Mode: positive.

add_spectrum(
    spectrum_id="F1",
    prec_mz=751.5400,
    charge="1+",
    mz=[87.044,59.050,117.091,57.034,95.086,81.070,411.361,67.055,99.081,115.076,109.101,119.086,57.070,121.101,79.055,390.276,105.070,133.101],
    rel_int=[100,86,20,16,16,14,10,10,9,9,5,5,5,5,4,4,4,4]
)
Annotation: Fragments with one fitting formula: 119.086 C9H11+, 115.076 C6H11O2+, 109.101 C8H13+, 99.081 C6H11O+, 95.086 C7H11+, 87.044 C4H7O2+, 81.070 C6H9+, 67.055 C5H7+, 59.050 C3H7O+, 57.034 C3H5O+. RT 7.5 min.

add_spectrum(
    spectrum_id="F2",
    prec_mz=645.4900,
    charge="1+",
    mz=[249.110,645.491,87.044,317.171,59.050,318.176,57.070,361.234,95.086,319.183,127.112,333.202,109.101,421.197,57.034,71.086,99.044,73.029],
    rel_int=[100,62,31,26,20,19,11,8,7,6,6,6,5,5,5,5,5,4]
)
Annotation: Fragments with one fitting formula: 109.101 C8H13+, 95.086 C7H11+, 87.044 C4H7O2+, 59.050 C3H7O+, 57.070 C4H9+. RT 7.5 min.

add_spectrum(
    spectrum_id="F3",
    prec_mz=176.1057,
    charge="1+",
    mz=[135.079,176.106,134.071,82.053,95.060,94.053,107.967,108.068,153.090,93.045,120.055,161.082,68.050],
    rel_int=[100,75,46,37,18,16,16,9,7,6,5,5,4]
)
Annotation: Fragments with one fitting formula: 134.071 C7H8N3+, 120.055 C6H6N3+. RT 7.5 min.

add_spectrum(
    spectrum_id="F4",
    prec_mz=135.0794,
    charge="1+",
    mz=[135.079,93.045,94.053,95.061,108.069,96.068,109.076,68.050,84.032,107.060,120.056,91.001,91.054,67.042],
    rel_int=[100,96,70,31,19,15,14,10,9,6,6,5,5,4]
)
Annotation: Mass differences fit HCN to 108.069. Fragments with one fitting formula: 120.056 C6H6N3+, 107.060 C6H7N2+, 95.061 C5H7N2+, 93.045 C5H5N2+, 68.050 C4H6N+. RT 7.5 min.

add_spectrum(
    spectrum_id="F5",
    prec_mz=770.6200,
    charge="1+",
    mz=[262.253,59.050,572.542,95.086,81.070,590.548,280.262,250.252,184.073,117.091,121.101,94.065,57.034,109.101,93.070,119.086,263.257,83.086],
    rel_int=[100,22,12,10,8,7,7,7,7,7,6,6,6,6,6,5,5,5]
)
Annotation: Fragments with one fitting formula: 119.086 C9H11+, 117.091 C6H13O2+, 109.101 C8H13+, 95.086 C7H11+, 94.065 C6H8N+, 93.070 C7H9+, 83.086 C6H11+, 81.070 C6H9+, 59.050 C3H7O+, 57.034 C3H5O+. RT 7.5 min.

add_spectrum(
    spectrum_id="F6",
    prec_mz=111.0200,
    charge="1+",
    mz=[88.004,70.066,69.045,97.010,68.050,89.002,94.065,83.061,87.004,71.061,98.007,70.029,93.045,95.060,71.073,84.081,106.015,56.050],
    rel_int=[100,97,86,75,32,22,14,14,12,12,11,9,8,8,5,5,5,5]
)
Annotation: No annotation. RT 7.5 min.

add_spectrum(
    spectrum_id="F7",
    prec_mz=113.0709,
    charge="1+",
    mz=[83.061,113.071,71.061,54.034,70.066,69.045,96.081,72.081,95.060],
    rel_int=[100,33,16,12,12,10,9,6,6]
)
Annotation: C5H9N2O+; most likely C5H8N2O as [M+H]+. No structure assigned. RT 7.5 min.
Peak formulas, by exact mass: 113.071 C5H9N2O+ (precursor); 95.060 C5H7N2+ (loss of H2O); 83.061 C4H7N2+ (loss of CH2O); 71.061 C3H7N2+ (loss of C2H2O); 70.066 C4H8N+ (loss of HNCO); 69.045 C3H5N2+ (loss of C2H4O); 54.034 C3H4N+ (loss of C2H5NO)

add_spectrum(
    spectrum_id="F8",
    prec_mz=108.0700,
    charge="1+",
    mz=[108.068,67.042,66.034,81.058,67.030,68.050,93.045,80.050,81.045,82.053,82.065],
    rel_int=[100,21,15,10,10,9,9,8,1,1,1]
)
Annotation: Fragments with one fitting formula: 93.045 C5H5N2+, 81.045 C4H5N2+, 80.050 C5H6N+, 68.050 C4H6N+, 67.030 C3H3N2+, 66.034 C4H4N+. RT 7.5 min.

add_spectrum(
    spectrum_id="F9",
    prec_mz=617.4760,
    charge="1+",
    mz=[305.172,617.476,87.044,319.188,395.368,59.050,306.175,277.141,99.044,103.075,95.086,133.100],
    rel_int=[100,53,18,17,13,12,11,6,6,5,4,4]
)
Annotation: Fragments with one fitting formula: 99.044 C5H7O2+, 87.044 C4H7O2+, 59.050 C3H7O+. RT 7.5 min.

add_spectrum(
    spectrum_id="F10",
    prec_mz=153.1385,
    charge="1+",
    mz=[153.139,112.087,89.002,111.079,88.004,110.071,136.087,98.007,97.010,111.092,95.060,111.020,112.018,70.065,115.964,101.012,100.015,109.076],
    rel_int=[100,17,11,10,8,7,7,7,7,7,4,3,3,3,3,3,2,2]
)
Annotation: Composition C9H17N2+; not identified further. This scan alone may not settle the call. RT 7.6 min.

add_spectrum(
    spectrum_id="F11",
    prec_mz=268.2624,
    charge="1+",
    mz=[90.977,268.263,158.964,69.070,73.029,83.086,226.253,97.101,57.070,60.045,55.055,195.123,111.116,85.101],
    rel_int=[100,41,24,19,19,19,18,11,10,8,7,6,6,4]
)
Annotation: Best ion formula, uncertain: C17H34NO+. This scan alone may not settle the call. Some main peaks are unassigned, so the spectrum may be mixed. RT 7.6 min.

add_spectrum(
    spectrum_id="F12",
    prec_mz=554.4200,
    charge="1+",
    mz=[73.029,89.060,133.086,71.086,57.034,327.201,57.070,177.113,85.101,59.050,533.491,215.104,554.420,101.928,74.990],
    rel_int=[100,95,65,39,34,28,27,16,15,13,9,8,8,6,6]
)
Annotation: Fragments with one fitting formula: 89.060 C4H9O2+, 85.101 C6H13+, 73.029 C3H5O2+, 71.086 C5H11+, 59.050 C3H7O+, 57.070 C4H9+, 57.034 C3H5O+. RT 7.6 min.

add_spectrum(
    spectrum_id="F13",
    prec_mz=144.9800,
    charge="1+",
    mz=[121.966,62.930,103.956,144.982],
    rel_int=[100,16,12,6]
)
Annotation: Likely inorganic or metal-containing ion. This scan alone may not settle the call. RT 7.6 min.

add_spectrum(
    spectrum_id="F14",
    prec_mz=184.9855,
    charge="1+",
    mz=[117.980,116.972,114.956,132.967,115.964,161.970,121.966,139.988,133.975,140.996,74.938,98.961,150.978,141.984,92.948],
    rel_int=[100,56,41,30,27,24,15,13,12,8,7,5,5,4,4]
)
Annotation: Likely inorganic or metal-containing ion. RT 7.6 min.

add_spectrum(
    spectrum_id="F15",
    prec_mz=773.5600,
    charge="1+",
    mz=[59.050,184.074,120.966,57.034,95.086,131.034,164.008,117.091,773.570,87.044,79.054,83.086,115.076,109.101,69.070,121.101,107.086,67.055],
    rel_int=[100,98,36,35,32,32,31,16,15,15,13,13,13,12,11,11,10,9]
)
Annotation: Fragments with one fitting formula: 117.091 C6H13O2+, 115.076 C6H11O2+, 109.101 C8H13+, 107.086 C8H11+, 95.086 C7H11+, 87.044 C4H7O2+, 83.086 C6H11+, 79.054 C6H7+, 69.070 C5H9+, 67.055 C5H7+, 59.050 C3H7O+, 57.034 C3H5O+. RT 7.6 min.

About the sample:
Species: Homo sapiens
MS platform: Q Exactive
Run details: material: anal region; clinical group: healthy; extract: ethanol-water (9:1); method: C18 positive ESI, Q Exactive
Title: Amerindians UrbanizationGradient
Tags: feces, urine, skin, urban
